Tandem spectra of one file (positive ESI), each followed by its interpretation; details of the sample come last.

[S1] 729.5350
85.100(9); 89.058(48) C4H9O2+; 117.090(9) C6H13O2+; 133.085(55) C6H13O3+; 177.110(35); 183.210(12) C13H27+; 221.137(18) C10H21O5+; 265.164(12) C12H25O6+; 271.261(17) C17H35O2+; 309.191(8); 315.288(18) C19H39O3+; 353.216(8); 547.331(12) C24H51O13+; 729.535(100) C37H77O13+ precursor
Result: [M+H]+ of C37H76O13; a weak lead is CCCCCCCCCCCCCOCCOCCOCCOCCOCCOCCOCCOCCOCCOCCOCCOCCO or something close to it. Class: Organooxygen compounds. Retention 9.3 min.
Candidates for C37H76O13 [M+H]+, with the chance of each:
  CCCCCCCCCCCCCOCCOCCOCCOCCOCCOCCOCCOCCOCCOCCOCCOCCO (36%)
  CC(C)CCCCCCCCCCOCCOCCOCCOCCOCCOCCOCCOCCOCCOCCOCCOCCO (6%)
  CCCCCCC(CCCCC)COCCOCCOCCOCCOCCOCCOCCOCCOCCOCCOCCOCCO (5%)
  CCCCCCCC(CCCCC)OCCOCCOCCOCCOCCOCCOCCOCCOCCOCCOCCOCCO (4%)
  something else (49%)

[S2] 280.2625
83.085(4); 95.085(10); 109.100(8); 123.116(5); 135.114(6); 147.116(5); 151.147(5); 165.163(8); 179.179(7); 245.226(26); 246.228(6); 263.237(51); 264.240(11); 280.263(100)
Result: Tentative composition C18H34NO+. Retention 9.4 min.

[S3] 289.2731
85.100(10) C6H13+; 89.058(30); 99.116(8) C7H15+; 107.069(100) C4H11O3+; 113.130(10); 127.144(6); 183.210(10) C13H27+; 184.214(4); 289.273(25) C17H37O3+ precursor
Result: Tentative composition C17H37O3+. The call may need more than this one scan. Retention 9.4 min.

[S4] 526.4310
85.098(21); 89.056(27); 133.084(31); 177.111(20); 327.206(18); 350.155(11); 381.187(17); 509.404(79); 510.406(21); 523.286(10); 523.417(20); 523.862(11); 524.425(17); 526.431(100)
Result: Tentative composition C27H60NO8+. The call may need more than this one scan. Retention 9.6 min.

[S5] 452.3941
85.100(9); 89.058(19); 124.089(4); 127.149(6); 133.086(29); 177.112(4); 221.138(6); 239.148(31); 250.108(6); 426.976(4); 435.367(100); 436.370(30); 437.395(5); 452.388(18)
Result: Mass differences fit NH3 to 435.367. Fragments with one fitting formula: 85.100 C6H13+. No formula scored well. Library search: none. Retention 9.7 min.

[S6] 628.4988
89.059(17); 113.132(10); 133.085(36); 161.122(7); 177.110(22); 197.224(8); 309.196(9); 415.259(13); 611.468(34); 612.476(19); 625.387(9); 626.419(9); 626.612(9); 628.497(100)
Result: Likely formula C32H66O10 ([M+NH4]+, ion C32H70NO10+). Retention 9.8 min.

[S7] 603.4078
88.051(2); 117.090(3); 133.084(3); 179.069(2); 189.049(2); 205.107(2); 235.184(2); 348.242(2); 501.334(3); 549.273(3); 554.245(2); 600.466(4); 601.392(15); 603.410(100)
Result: No formula scored well. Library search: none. Retention 9.9 min.

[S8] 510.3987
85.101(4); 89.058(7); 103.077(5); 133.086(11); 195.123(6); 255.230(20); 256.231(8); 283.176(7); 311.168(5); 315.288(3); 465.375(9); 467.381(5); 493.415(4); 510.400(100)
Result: Mass differences fit CH3NO to 465.375. Fragments with one fitting formula: 85.101 C6H13+. No formula scored well. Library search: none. Retention 9.9 min.

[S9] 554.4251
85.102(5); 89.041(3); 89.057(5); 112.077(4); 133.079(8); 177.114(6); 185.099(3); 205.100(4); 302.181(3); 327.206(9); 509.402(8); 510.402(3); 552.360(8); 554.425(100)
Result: Tentative composition C28H60NO9+. The call may need more than this one scan. Retention 9.9 min.

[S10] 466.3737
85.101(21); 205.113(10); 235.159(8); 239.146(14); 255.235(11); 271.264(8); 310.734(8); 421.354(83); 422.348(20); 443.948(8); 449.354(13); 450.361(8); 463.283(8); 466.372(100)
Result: No formula scored well. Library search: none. Retention 9.9 min.

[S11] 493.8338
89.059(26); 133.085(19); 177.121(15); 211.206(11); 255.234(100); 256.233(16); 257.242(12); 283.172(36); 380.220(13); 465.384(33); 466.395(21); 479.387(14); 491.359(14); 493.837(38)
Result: Fragments with one fitting formula: 133.085 C6H13O3+, 89.059 C4H9O2+. No formula scored well. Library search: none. Retention 9.9 min.

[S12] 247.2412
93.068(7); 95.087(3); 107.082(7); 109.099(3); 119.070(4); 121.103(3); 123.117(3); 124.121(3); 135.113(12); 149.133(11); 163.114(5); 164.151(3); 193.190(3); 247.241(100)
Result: Composition C18H31+; not identified further. This ion alone may not settle the call. Retention 10.0 min.

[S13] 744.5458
255.231(100) C16H31O2+; 256.235(18); 744.545(76) C37H78NO13+ precursor
Result: Likely formula C37H74O13 ([M+NH4]+, ion C37H78NO13+). Retention 10.0 min.
Candidates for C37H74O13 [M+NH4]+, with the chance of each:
  CCCCCCCCCCCCCC(=O)OCCOCCOCCOCCOCCOCCOCCOCCOCCOCCOCCOC (in silico) (20%)
  something else (80%)

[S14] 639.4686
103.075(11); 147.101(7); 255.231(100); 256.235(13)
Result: Tentative composition C33H67O11+. This ion alone may not settle the call. Retention 10.1 min.

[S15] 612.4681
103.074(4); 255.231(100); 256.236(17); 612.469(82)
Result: No formula scored well. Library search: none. Retention 10.1 min.

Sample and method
Mass spectrometer: maXis
Study design: Standards and controls accompanying a study of the metabolome of Belizean sediment. The runs include pure compound standards, a resin blank and sediment extracts made with different solvents.
This injection: method: maXis; run type: blank
Study: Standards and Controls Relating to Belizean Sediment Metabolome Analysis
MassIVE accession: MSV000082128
